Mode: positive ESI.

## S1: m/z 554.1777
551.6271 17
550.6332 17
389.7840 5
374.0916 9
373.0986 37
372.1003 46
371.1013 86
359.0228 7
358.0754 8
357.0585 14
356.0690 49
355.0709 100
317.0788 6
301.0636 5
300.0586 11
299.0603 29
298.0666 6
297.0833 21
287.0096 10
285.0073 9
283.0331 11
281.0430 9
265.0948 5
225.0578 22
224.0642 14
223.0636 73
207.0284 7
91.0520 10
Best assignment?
Likely siloxane background ion. Estimated probability 0.95. RT = 325 s

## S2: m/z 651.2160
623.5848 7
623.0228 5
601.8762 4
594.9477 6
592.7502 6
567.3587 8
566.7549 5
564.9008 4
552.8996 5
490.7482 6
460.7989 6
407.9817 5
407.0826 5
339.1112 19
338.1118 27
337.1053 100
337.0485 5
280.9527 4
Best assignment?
The ion is C36H36NaO10+. This scan alone may not settle the call. Estimated probability 0.95. RT = 17 s

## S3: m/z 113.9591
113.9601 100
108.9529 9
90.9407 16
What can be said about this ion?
Likely inorganic or metal-containing ion. This scan alone may not settle the call. Estimated probability 0.77. RT = 234 s

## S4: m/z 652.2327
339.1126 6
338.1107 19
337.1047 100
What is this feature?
Candidate ion formulas, none certain: C41H34NO7+ 0.20. RT = 171 s

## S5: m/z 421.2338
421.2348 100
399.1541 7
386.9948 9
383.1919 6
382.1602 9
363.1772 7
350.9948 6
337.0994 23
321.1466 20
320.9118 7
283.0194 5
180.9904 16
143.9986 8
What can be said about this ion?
The ion is C18H39NaO7P+. This scan alone may not settle the call. RT = 275 s

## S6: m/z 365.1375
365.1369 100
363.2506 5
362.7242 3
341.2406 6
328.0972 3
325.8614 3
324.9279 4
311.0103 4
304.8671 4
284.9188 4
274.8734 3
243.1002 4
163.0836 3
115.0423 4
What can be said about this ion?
Best ion formula, uncertain: C20H22NaO5+. This ion alone may not settle the call. RT = 134 s

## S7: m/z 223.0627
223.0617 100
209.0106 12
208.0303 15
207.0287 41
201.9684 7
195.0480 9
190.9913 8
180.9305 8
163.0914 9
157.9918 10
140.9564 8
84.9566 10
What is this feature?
Likely siloxane background ion. This scan alone may not settle the call. Estimated probability 0.93. RT = 217 s

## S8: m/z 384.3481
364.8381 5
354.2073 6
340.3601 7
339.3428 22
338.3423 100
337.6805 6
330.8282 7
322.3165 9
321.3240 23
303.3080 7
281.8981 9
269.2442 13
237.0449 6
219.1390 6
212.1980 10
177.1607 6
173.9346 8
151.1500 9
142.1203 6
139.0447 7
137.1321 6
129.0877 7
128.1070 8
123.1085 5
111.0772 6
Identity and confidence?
Best ion formula, uncertain: C23H46NO3+. Estimated probability 0.83. RT = 329 s

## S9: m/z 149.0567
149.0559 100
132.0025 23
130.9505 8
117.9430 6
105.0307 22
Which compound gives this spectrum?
Best ion formula, uncertain: C7H10NaO2+. This scan alone may not settle the call. RT = 78 s

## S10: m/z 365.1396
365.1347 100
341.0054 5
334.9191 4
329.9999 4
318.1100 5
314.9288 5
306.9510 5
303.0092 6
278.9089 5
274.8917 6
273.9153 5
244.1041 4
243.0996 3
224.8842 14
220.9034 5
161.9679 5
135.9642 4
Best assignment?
Best ion formula, uncertain: C20H22NaO5+. This ion alone may not settle the call. RT = 95 s

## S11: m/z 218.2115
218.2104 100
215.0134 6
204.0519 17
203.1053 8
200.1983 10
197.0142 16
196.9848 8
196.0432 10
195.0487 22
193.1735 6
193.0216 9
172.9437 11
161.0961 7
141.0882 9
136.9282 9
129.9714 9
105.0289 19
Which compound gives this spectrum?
Best ion formula, uncertain: C12H28NO2+. This scan alone may not settle the call. RT = 172 s

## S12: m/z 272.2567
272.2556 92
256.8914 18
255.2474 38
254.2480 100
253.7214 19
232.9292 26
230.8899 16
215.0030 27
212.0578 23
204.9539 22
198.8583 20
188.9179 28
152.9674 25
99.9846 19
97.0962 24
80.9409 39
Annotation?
Best ion formula, uncertain: C16H34NO2+. This scan alone may not settle the call. Much of the strong signal is not assigned to this ion. RT = 230 s

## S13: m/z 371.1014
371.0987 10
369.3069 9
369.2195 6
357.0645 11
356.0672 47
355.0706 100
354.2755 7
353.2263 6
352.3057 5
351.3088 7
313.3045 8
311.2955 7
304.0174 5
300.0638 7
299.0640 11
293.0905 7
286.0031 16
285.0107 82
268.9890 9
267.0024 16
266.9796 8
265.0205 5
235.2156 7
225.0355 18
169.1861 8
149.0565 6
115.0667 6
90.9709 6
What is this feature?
Likely siloxane background ion. Estimated probability 0.95. RT = 325 s

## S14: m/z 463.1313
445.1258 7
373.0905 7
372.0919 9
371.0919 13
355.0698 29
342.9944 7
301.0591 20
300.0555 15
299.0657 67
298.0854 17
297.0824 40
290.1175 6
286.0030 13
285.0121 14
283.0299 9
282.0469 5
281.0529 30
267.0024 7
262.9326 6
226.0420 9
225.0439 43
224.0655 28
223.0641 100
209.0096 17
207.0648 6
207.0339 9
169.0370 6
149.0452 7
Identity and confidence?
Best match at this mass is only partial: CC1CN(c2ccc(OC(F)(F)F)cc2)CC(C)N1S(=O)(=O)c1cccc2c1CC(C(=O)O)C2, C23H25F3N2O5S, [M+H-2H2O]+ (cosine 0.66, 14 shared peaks). RT = 305 s

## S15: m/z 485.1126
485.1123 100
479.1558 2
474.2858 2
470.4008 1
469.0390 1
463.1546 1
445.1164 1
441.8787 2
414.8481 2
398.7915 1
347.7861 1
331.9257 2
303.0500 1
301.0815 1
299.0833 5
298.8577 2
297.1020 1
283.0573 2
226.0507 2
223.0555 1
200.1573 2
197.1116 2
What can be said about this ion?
Best ion formula, uncertain: C23H21F3N2NaO3S+. This ion alone may not settle the call. RT = 305 s

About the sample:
Acquired on: maXis
This injection: run type: blank
Title: DrugMetabolism
